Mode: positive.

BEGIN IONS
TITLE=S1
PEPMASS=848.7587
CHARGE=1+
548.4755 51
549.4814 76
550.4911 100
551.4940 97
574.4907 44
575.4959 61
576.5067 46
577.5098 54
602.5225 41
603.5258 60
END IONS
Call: Composition C53H100NO6+; not identified further. The selected precursor is its M+2 isotope peak. Retention time: 27.0 min.

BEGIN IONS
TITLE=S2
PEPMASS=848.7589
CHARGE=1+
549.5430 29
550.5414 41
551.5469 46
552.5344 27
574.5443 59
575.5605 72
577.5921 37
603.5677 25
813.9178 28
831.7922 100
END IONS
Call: Ion formula probably C53H100NO6+. The selected precursor is its M+2 isotope peak. Retention time: 27.2 min.

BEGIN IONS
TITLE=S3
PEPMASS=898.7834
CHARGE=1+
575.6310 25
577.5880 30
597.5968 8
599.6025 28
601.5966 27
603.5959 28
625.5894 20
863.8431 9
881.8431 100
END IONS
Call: Ion formula probably C57H104NO6+. Retention time: 27.4 min.

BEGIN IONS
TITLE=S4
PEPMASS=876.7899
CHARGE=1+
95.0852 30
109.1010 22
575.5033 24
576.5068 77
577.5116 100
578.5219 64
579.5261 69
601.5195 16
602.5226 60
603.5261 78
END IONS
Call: Composition C55H104NO6+; not identified further. The selected precursor is its M+2 isotope peak. Retention time: 27.5 min.

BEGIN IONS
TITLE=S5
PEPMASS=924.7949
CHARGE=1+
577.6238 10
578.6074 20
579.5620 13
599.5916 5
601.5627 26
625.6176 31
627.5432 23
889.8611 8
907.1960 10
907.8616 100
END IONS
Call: Ion formula probably C59H106NO6+. A better scan would help confirm this. Retention time: 27.2 min.

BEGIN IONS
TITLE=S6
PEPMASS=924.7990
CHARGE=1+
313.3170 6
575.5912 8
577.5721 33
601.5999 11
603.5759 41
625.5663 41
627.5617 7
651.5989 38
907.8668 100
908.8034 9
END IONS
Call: Ion formula probably C59H106NO6+. A better scan would help confirm this. Retention time: 27.4 min.

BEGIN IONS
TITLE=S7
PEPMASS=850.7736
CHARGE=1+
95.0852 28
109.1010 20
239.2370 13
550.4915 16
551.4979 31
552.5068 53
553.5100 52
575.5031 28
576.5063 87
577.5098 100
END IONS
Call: Composition C53H102NO6+; not identified further. The selected precursor is its M+2 isotope peak. Retention time: 27.6 min.

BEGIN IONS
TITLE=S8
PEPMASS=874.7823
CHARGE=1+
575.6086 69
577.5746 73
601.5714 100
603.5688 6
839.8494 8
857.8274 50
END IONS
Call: Ion formula probably C55H104NO6+. A better scan would help confirm this. Retention time: 27.7 min.

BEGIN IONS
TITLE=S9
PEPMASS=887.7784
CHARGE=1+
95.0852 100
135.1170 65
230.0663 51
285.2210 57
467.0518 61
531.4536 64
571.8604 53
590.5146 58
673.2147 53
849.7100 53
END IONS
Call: Ion formula probably C55H103N2O6+. Another ion of the same compound would help confirm this. Retention time: 27.1 min.

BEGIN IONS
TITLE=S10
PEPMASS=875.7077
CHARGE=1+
549.5150 8
571.5170 73
593.5196 34
595.5262 29 C35H72NaO5+
597.5615 41 C41H73O2+
599.5730 15 C39H76NaO2+
619.5263 100 C37H72NaO5+
621.5469 37 C39H73O5+
647.5867 29
857.8604 11
END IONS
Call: C55H96NaO6+; most likely C55H96O6 as [M+Na]+. No structure assigned. Class: Glycerolipids. A better scan would help confirm this. Retention time: 26.9 min.

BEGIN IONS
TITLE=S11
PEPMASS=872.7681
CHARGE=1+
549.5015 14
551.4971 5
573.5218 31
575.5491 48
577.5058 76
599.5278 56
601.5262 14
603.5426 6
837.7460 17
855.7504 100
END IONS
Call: Composition C55H102NO6+; not identified further. Retention time: 27.4 min.

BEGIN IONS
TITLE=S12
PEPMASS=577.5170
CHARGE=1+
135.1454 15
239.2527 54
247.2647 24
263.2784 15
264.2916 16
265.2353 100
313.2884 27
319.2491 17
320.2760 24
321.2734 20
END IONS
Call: Ion formula probably C37H69O4+. A better scan would help confirm this. Retention time: 27.6 min.

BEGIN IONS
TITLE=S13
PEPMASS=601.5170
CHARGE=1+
95.0853 71 C7H11+
97.1010 23 C7H13+
109.1012 48 C8H13+
121.1012 39 C9H13+
123.1169 29 C9H15+
135.1170 37 C10H15+
149.1326 22 C11H17+
263.2374 26 C18H31O+
265.2528 21 C18H33O+
601.5198 100 C39H69O4+ precursor
END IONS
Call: Ion formula probably C39H69O4+. Retention time: 27.6 min.

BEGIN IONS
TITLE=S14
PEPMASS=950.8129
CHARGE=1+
601.6154 17
603.6074 31 C41H79O2+
628.6351 6
629.6088 8 C39H81O5+
651.6075 52 C45H79O2+
653.5964 14
677.6234 9 C47H81O2+
915.8366 6
933.1938 8
933.8861 100
END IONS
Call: Ion formula probably C61H108NO6+. A better scan would help confirm this. Retention time: 27.4 min.

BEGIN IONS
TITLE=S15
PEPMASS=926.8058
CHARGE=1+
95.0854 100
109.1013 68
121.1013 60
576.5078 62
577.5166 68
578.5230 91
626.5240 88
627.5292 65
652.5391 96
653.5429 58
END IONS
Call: Ion formula probably C59H106NO6+. Retention time: 27.4 min.

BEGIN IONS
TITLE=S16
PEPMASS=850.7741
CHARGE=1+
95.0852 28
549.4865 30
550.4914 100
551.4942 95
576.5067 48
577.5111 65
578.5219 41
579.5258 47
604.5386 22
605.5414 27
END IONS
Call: Ion formula probably C53H102NO6+. The selected precursor is its M+2 isotope peak. Retention time: 27.5 min.

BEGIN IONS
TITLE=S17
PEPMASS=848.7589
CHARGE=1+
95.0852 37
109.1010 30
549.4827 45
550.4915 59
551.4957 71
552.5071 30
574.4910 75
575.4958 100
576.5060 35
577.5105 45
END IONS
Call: Ion formula probably C53H100NO6+. The selected precursor is its M+2 isotope peak. Retention time: 27.2 min.

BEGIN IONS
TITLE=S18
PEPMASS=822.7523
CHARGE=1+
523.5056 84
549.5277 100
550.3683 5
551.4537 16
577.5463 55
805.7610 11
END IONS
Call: Ion formula probably C51H100NO6+. A better scan would help confirm this. Retention time: 27.5 min.

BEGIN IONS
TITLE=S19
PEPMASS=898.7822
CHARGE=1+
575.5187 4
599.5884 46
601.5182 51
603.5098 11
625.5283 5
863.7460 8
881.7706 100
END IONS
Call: Composition C57H104NO6+; not identified further. A better scan would help confirm this. Some main peaks are unassigned, so the spectrum may be mixed. Retention time: 27.2 min.

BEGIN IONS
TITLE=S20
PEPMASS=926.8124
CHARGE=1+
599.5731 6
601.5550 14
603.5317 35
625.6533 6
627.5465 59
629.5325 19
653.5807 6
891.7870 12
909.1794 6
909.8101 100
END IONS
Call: Composition C59H108NO6+; not identified further. A better scan would help confirm this. Retention time: 27.7 min.

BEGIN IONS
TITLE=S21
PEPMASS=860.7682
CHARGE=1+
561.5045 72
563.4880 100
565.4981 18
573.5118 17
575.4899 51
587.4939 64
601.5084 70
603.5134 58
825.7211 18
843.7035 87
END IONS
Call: Ion formula probably C54H102NO6+. Retention time: 27.4 min.

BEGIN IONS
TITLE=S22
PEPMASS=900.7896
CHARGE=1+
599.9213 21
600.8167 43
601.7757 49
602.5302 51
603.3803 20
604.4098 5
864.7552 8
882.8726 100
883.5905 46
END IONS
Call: Ion formula probably C57H104NO6+. The selected precursor is its M+2 isotope peak. Retention time: 27.1 min.

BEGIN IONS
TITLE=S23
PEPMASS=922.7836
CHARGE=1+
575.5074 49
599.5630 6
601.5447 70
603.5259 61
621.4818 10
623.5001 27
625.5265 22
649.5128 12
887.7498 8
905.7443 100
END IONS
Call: Composition C59H104NO6+; not identified further. Retention time: 27.1 min.

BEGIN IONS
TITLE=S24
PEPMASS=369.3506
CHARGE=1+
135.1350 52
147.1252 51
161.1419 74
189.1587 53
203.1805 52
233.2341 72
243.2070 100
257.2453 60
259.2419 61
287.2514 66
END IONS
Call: Composition C27H45+; not identified further. A better scan would help confirm this. Some main peaks are unassigned, so the spectrum may be mixed. Retention time: 27.5 min.

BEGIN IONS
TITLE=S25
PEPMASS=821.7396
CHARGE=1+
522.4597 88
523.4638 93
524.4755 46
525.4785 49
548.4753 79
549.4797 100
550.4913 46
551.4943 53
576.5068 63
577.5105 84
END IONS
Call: Ion formula probably C51H98NO6+. The selected precursor is its M+1 isotope peak. Retention time: 27.0 min.

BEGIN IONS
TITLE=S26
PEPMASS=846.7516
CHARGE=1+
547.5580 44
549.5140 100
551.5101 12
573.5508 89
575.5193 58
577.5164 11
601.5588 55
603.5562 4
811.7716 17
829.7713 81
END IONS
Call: Composition C53H100NO6+; not identified further. A better scan would help confirm this. Retention time: 27.2 min.

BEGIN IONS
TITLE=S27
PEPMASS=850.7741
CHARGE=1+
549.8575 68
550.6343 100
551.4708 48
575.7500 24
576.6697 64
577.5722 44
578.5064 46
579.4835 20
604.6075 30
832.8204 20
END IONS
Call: Ion formula probably C53H102NO6+. The selected precursor is its M+2 isotope peak. Retention time: 27.5 min.

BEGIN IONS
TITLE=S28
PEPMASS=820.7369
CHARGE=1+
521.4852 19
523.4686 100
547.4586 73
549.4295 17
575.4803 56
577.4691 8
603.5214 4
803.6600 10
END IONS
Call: Composition C51H98NO6+; not identified further. A better scan would help confirm this. Retention time: 27.1 min.

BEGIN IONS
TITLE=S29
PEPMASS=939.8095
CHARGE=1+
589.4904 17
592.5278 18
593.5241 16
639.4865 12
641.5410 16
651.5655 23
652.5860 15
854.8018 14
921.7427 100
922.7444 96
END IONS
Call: Ion formula probably C59H107N2O6+. Another ion of the same compound would help confirm this. Retention time: 27.5 min.

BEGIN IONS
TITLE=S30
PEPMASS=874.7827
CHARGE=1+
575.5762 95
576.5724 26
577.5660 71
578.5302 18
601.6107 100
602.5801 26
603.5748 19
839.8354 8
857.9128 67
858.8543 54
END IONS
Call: Ion formula probably C55H104NO6+. Retention time: 27.5 min.

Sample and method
Species: Homo sapiens
Material: plasma
Method: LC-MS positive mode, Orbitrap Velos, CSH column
Extract: modified Folch chloroform/methanol
Dataset: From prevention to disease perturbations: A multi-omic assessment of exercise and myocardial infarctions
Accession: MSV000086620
